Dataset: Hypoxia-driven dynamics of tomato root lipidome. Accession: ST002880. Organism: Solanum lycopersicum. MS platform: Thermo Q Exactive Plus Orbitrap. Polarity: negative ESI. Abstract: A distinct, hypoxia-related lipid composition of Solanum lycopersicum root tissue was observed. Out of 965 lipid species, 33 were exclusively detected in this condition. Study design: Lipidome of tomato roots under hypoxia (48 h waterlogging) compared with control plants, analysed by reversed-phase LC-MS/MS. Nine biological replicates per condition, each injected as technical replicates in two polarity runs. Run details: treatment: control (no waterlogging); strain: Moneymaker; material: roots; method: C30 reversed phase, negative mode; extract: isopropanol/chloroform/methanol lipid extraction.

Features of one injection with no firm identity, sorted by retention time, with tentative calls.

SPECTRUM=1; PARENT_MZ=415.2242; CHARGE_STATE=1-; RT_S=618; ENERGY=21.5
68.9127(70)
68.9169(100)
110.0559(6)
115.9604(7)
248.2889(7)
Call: Ion formula probably C23H31N2O5-. Some main peaks are unassigned, so the spectrum may be mixed.

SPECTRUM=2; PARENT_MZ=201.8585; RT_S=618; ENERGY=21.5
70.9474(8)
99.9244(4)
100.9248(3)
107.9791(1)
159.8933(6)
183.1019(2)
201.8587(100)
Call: Reads as inorganic or metal-containing ion.

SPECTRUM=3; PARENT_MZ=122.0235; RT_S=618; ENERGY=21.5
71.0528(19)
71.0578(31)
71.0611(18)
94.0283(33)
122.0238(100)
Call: Reads as inorganic or metal-containing ion. This scan alone may not settle the call.

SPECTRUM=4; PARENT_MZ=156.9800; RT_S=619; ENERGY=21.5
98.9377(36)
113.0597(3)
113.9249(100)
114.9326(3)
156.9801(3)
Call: Reads as inorganic or metal-containing ion.

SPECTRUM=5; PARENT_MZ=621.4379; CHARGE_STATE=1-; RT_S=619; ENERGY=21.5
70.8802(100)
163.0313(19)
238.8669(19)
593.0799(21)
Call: Ion formula probably C36H61O8-. Some main peaks are unassigned, so the spectrum may be mixed.

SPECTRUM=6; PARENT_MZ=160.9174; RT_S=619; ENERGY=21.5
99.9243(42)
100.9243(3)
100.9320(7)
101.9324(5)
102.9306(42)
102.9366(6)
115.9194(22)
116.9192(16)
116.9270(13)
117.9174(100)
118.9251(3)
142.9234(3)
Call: Reads as inorganic or metal-containing ion. The spectrum may be mixed.

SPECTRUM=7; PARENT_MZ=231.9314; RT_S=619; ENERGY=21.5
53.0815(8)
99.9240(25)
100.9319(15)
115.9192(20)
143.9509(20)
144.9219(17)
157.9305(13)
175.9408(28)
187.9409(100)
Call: Reads as inorganic or metal-containing ion. The spectrum may be mixed.

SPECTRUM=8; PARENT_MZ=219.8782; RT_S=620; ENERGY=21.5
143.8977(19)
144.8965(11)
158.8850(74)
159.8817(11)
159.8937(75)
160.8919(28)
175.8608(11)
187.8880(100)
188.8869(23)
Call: Reads as inorganic or metal-containing ion.

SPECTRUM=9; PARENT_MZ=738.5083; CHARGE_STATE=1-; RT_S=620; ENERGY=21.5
82.0589(4)
152.9947(8)
279.2329(100) C18H31O2-
458.2679(4)
738.5082(75) C41H73NO8P- (precursor)
Call: Likely formula C41H74NO8P ([M-H]-, ion C41H73NO8P-). Likely class: Glycerophospholipids.
Candidates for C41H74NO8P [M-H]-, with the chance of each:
  LNAPE 18:2/N-18:2, CCCCCC=CCC=CCCCCCCCC(=O)NCCOP(=O)(O)OCC(O)COC(=O)CCCCCCCC=CCC=CCCCCC (0.30)
  not listed (0.70)

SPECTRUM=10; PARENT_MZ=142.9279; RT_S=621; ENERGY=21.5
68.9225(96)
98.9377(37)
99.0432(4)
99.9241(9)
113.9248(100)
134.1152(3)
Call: Reads as inorganic or metal-containing ion.

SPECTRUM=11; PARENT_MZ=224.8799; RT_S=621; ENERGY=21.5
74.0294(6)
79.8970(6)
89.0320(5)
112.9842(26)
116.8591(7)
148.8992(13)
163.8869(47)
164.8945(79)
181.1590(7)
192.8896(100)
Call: Reads as inorganic or metal-containing ion.

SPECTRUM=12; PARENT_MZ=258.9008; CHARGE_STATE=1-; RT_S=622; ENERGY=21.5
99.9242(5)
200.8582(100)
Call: Reads as inorganic or metal-containing ion. This scan alone may not settle the call.

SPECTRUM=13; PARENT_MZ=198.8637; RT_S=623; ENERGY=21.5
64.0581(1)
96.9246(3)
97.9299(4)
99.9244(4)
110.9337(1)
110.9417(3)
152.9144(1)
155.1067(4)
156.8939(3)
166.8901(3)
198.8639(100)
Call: Reads as inorganic or metal-containing ion.

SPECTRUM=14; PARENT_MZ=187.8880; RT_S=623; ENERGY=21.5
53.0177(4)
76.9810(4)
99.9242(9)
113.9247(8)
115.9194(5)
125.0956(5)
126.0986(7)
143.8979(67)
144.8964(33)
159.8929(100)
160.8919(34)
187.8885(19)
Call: Reads as inorganic or metal-containing ion.

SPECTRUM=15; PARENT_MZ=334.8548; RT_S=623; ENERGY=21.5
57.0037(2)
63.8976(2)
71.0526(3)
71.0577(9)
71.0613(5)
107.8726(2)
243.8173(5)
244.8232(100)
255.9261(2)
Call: Reads as inorganic or metal-containing ion.

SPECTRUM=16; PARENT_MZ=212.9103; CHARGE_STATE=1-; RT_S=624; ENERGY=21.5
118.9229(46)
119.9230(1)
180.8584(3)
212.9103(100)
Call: Reads as inorganic or metal-containing ion.

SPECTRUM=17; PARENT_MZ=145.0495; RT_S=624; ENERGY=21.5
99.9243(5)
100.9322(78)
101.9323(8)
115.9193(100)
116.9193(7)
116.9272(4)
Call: Reads as inorganic or metal-containing ion. The spectrum may be mixed.

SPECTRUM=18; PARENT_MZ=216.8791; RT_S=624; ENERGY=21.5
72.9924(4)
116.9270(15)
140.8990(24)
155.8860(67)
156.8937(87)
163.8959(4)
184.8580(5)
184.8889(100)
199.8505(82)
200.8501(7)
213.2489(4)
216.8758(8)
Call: Reads as inorganic or metal-containing ion. The spectrum may be mixed.

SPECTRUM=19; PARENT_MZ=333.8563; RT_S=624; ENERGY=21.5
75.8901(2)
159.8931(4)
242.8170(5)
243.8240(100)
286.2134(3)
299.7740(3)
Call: Reads as inorganic or metal-containing ion. This scan alone may not settle the call.
